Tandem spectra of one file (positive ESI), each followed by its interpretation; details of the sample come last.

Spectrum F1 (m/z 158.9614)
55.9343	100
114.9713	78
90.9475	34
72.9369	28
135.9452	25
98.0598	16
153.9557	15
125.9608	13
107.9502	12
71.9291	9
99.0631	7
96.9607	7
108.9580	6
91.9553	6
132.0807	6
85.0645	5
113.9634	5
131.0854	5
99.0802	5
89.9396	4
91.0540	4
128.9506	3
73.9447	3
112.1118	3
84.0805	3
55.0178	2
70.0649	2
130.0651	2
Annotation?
Reads as inorganic or metal-containing ion. (p = 0.80). Observed at 149 s.

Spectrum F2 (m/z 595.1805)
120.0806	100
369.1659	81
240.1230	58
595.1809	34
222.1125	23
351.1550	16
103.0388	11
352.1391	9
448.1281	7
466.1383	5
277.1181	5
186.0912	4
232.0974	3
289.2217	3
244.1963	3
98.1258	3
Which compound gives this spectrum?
Small ions: 120.0806 C8H10N+, 103.0388 C4H7O3+. Possible markers: 120.0806 (phenylalanine immonium). Formula: undetermined. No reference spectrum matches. Observed at 149 s.

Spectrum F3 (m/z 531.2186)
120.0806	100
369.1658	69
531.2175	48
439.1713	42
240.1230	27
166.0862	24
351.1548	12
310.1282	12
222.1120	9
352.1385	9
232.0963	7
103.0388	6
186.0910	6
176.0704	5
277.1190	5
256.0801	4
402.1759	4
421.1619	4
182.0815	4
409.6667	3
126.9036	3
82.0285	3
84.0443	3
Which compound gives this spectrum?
Precursor loses C6H10O5 to 369.1658, C6H12O6 to 351.1548. Ranked ion formulas (unconfirmed): C23H35N2O12+ 0.67. Assuming C23H35N2O12+: fragment formulas: 439.1713 C20H27N2O9+, 402.1759 C18H28NO9+, 369.1658 C17H25N2O7+, 352.1385 C17H22NO7+, 351.1548 C17H23N2O6+, 310.1282 C15H20NO6+, 256.0801 C11H14NO6+, 240.1230 C12H18NO4+, 232.0963 C13H14NO3+, 222.1120 C12H16NO3+, 186.0910 C12H12NO+, 176.0704 C10H10NO2+, 166.0862 C9H12NO2+, 120.0806 C8H10N+, 103.0388 C4H7O3+. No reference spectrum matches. Observed at 151 s.

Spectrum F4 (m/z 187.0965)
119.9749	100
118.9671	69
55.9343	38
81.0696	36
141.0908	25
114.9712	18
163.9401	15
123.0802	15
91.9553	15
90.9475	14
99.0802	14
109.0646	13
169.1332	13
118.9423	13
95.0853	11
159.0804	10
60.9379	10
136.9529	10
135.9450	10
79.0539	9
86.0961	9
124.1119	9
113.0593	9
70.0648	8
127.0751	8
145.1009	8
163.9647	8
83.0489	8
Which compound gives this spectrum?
C9H15O4+; most likely C9H14O4 as [M+H]+. No structure assigned. Much of the strong signal is not assigned to this ion. Observed at 151 s.

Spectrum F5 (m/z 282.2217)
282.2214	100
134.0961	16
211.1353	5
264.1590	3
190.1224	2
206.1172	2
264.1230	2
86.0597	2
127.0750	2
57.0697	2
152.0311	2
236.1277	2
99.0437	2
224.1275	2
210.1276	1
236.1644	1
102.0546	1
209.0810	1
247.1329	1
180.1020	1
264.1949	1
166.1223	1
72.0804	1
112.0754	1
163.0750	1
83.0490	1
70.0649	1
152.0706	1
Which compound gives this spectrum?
C20H28N+; most likely C20H27N as [M+H]+. No structure assigned. (p = 0.82). Observed at 152 s.
Fragment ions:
- 282.2214: C20H28N+ (precursor)
- 211.1353: C15H17N+•
- 210.1276: C15H16N+
- 134.0961: C9H12N+
- 72.0804: C4H10N+
- 70.0649: C4H8N+
- 57.0697: C4H9+

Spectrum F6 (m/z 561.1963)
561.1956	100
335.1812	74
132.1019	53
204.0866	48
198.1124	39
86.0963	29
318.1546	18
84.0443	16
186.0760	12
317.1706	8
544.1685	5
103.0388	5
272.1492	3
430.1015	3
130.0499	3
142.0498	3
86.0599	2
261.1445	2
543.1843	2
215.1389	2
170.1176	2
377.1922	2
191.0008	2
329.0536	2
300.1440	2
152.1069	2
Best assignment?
Best ion formula, uncertain: C20H37N2O14S+. (p = 0.53). Observed at 154 s.
Fragment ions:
- 561.1956: C20H37N2O14S+ (precursor)
- 544.1685: C20H34NO14S+
- 335.1812: C14H27N2O7+
- 318.1546: C14H24NO7+
- 317.1706: C14H25N2O6+
- 204.0866: C8H14NO5+
- 198.1124: C10H16NO3+
- 186.0760: C8H12NO4+
- 132.1019: C6H14NO2+
- 103.0388: C4H7O3+
- 86.0963: C5H12N+
- 84.0443: C4H6NO+

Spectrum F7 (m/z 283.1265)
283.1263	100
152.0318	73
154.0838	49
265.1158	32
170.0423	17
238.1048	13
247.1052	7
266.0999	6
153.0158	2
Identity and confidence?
[M+Na]+ of C11H20N2O5; a weak lead is gamma-Glutamylleucine, CC(C)CC(NC(=O)CCC(N)C(=O)O)C(=O)O or something close to it. Class: Carboxylic acids and derivatives. (p = 0.54). Observed at 154 s.
Candidates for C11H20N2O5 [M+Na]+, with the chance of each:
- gamma-Glutamylleucine, CC(C)CC(NC(=O)CCC(N)C(=O)O)C(=O)O 15%
- gamma-Glu-Ile, CCC(C)C(NC(=O)CCC(N)C(=O)O)C(=O)O 5%
- other 80%
Fragment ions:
- 283.1263: C11H20N2NaO5+ (precursor)
- 266.0999: C11H17NNaO5+
- 265.1158: C11H18N2NaO4+
- 238.1048: C10H17NNaO4+
- 170.0423: C5H9NNaO4+
- 154.0838: C6H13NNaO2+
- 152.0318: C5H7NNaO3+

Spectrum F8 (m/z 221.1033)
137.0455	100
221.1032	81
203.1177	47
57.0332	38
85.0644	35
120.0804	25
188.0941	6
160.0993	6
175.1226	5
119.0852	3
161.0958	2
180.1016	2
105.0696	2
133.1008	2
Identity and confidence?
C10H13N4O2+; most likely C10H12N4O2 as [M+H]+. No structure assigned. Class: Imidazopyrimidines. (p = 0.77). Observed at 159 s.
Candidates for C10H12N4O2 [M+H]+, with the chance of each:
- CCC(=O)CCn1cnc2c(=O)[nH]cnc21 (in silico) 14%
- other 86%
Fragment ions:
- 221.1032: C10H13N4O2+ (precursor)
- 137.0455: C5H5N4O+
- 120.0804: C8H10N+
- 85.0644: C5H9O+
- 57.0332: C3H5O+

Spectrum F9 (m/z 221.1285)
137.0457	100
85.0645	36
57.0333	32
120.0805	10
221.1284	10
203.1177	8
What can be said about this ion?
Best ion formula, uncertain: C12H17N2O2+. Observed at 161 s.

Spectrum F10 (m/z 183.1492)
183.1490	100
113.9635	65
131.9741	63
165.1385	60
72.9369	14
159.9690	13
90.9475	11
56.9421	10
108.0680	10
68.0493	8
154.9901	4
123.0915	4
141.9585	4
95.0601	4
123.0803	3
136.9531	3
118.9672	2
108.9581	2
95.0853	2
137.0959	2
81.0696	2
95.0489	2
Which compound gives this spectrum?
Best ion formula, uncertain: C10H19N2O+. Observed at 161 s.

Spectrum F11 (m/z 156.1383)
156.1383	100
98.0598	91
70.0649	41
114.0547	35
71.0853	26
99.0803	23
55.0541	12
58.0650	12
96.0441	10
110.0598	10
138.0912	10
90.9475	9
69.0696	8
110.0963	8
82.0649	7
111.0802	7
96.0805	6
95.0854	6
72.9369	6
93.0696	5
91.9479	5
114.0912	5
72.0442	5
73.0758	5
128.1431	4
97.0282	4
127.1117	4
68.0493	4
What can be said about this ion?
C9H18NO+; most likely C9H17NO as [M+H]+. No structure assigned. (p = 0.75). Observed at 162 s.
Fragment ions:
- 156.1383: C9H18NO+ (precursor)
- 128.1431: C8H18N+
- 127.1117: C8H15O+
- 114.0912: C6H12NO+
- 111.0802: C7H11O+
- 110.0963: C7H12N+
- 99.0803: C6H11O+
- 98.0598: C5H8NO+
- 96.0805: C6H10N+
- 95.0854: C7H11+
- 93.0696: C7H9+
- 82.0649: C5H8N+
- 72.0442: C3H6NO+
- 71.0853: C5H11+
- 70.0649: C4H8N+
- 69.0696: C5H9+
- 68.0493: C4H6N+
- 58.0650: C3H8N+
- 55.0541: C4H7+

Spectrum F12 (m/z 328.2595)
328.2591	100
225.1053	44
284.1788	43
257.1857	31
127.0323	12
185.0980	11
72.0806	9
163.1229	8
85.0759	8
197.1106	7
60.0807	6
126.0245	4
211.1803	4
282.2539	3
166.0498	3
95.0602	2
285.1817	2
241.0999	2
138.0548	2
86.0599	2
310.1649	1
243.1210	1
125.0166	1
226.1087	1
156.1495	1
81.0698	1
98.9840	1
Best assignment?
Small ions: 85.0759 C4H9N2+, 72.0806 C4H10N+, 60.0807 C3H10N+. Formula: undetermined. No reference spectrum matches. Observed at 162 s.

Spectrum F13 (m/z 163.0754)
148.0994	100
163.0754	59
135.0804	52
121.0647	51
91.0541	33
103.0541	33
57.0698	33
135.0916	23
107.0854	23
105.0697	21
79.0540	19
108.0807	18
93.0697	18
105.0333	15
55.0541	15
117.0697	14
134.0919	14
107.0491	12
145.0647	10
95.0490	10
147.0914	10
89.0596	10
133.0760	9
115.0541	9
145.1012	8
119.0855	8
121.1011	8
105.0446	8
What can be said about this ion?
The ion is C10H11O2+. Possibly formed in the source. (p = 1.00). Observed at 162 s.
Fragment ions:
- 163.0754: C10H11O2+ (precursor)
- 145.0647: C10H9O+
- 135.0804: C9H11O+
- 121.0647: C8H9O+
- 119.0855: C9H11+
- 117.0697: C9H9+
- 115.0541: C9H7+
- 107.0854: C8H11+
- 107.0491: C7H7O+
- 105.0697: C8H9+
- 105.0333: C7H5O+
- 103.0541: C8H7+
- 95.0490: C6H7O+
- 93.0697: C7H9+
- 91.0541: C7H7+
- 79.0540: C6H7+
- 55.0541: C4H7+

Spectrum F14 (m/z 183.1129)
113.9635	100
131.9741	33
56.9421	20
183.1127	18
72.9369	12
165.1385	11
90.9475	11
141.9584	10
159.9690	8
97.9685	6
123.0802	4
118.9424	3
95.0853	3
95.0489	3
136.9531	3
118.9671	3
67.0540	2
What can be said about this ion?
Reads as inorganic or metal-containing ion. A better scan would help confirm this. (p = 0.78). Observed at 163 s.

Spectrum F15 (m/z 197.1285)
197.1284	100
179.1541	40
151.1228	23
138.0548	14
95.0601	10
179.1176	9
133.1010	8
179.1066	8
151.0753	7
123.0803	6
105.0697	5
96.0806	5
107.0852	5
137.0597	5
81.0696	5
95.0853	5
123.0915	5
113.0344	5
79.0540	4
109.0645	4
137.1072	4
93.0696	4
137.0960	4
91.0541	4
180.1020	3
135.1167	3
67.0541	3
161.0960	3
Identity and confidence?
The ion is C10H17N2O2+. (p = 0.99). Observed at 163 s.
Fragment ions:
- 197.1284: C10H17N2O2+ (precursor)
- 180.1020: C10H14NO2+
- 179.1176: C10H15N2O+
- 151.1228: C9H15N2+
- 151.0753: C9H11O2+
- 138.0548: C7H8NO2+
- 137.1072: C8H13N2+
- 137.0960: C9H13O+
- 137.0597: C8H9O2+
- 123.0915: C7H11N2+
- 123.0803: C8H11O+
- 113.0344: C4H5N2O2+
- 109.0645: C7H9O+
- 107.0852: C8H11+
- 105.0697: C8H9+
- 96.0806: C6H10N+
- 95.0853: C7H11+
- 95.0601: C5H7N2+
- 93.0696: C7H9+
- 91.0541: C7H7+
- 81.0696: C6H9+
- 79.0540: C6H7+
- 67.0541: C5H7+

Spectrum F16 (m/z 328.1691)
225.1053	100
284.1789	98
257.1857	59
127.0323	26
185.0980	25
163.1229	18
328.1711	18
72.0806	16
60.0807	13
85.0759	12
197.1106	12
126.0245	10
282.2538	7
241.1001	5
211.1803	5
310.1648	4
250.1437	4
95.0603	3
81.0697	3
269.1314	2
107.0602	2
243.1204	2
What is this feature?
Precursor loses CO2 to 284.1789. Ranked ion formulas (unconfirmed): C15H26N3O3S+ 0.71. Top candidate: [M+H]+ of C15H25N3O3S. Assuming C15H26N3O3S+: fragment formulas: 284.1789 C14H26N3OS+, 257.1857 C13H25N2O3+, 250.1437 C14H20NO3+, 241.1001 C11H17N2O2S+, 225.1053 C11H17N2OS+, 211.1803 C12H23N2O+, 197.1106 C10H17N2S+, 163.1229 C10H15N2+, 127.0323 C5H7N2S+, 85.0759 C4H9N2+, 72.0806 C4H10N+, 60.0807 C3H10N+. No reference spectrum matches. Observed at 163 s.

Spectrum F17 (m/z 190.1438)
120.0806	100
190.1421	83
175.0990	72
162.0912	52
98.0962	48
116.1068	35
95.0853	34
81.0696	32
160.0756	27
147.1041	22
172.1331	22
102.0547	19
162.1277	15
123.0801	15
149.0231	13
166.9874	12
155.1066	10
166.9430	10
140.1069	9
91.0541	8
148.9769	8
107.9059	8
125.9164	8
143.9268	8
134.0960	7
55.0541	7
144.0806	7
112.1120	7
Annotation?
Best ion formula, uncertain: C9H20NO3+. (p = 0.84). Observed at 164 s.
Fragment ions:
- 190.1421: C9H20NO3+ (precursor)
- 172.1331: C9H18NO2+
- 155.1066: C9H15O2+
- 140.1069: C8H14NO+
- 123.0801: C8H11O+
- 120.0806: C8H10N+
- 116.1068: C6H14NO+
- 112.1120: C7H14N+
- 102.0547: C4H8NO2+
- 98.0962: C6H12N+
- 95.0853: C7H11+
- 91.0541: C7H7+
- 81.0696: C6H9+
- 55.0541: C4H7+

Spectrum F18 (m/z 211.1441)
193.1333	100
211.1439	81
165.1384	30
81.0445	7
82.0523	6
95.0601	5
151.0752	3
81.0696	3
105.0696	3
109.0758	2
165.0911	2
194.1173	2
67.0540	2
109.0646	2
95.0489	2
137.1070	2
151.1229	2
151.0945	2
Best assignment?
C11H19N2O2+; most likely C11H18N2O2 as [M+H]+. No structure assigned. Class: Fatty Acyls. A better scan would help confirm this. (p = 0.93). Observed at 166 s.
Candidates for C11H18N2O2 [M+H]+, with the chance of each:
- 8-(1H-imidazol-5-yl)octanoic acid, O=C(O)CCCCCCCc1cnc[nH]1 40%
- other 60%
Fragment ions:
- 211.1439: C11H19N2O2+ (precursor)
- 193.1333: C11H17N2O+
- 165.1384: C10H17N2+
- 95.0601: C5H7N2+
- 81.0445: C4H5N2+

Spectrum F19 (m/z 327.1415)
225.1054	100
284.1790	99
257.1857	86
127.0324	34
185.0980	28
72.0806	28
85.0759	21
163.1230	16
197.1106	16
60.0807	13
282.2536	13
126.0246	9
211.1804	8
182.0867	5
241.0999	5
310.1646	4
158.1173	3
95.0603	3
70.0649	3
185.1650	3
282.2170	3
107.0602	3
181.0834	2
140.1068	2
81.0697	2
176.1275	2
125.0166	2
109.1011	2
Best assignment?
Small ions: 163.1230 C10H15N2+, 85.0759 C4H9N2+, 72.0806 C4H10N+, 60.0807 C3H10N+. Formula: undetermined. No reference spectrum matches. Observed at 167 s.

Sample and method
Acquired on: Orbitrap Fusion Lumos
Sample metadata: material: algal extract; method: positive mode, MS2, Orbitrap Fusion Lumos
Title: DOM LCMS-Interlab Study 2021 Lab5, version 2
MassIVE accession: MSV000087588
